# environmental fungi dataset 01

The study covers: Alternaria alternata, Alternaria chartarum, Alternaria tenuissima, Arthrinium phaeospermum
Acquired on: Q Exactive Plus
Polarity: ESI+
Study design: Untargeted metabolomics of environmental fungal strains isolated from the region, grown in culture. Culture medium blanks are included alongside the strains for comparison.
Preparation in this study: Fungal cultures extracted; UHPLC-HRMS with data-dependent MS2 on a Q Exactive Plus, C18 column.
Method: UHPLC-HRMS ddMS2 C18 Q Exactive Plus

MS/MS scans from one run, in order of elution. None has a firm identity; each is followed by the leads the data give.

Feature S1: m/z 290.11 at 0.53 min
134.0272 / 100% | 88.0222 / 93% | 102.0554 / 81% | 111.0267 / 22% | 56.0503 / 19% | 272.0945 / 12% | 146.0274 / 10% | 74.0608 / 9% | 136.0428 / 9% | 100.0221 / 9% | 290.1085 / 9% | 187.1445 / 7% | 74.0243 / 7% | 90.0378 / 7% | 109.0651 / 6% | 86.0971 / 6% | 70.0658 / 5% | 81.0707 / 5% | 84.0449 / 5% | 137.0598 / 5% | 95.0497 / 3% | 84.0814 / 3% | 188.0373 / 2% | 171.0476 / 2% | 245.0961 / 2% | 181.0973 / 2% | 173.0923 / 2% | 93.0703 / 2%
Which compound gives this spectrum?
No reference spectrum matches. No confident formula.

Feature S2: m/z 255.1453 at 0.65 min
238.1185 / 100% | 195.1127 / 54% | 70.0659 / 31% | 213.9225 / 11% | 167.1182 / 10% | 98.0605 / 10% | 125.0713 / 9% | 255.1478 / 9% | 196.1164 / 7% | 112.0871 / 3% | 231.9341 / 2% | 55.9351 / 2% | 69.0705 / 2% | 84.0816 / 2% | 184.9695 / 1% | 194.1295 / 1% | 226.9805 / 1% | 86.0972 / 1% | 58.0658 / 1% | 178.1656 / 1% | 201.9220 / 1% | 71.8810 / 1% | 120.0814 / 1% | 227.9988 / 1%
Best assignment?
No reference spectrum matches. No confident formula.

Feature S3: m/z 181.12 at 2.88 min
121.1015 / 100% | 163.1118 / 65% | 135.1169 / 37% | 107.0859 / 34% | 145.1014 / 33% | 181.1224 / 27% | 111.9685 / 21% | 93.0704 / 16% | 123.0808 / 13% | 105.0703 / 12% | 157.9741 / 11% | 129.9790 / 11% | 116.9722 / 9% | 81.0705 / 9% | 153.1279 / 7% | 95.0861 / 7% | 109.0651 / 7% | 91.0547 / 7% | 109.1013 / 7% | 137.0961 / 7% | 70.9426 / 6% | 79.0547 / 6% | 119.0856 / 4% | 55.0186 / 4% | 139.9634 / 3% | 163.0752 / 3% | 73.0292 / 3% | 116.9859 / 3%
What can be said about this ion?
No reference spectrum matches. No confident formula.

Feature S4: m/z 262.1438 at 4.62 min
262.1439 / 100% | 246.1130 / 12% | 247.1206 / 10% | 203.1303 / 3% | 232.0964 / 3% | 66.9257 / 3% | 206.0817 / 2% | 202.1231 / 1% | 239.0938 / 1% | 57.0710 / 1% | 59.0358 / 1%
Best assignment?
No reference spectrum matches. No confident formula.
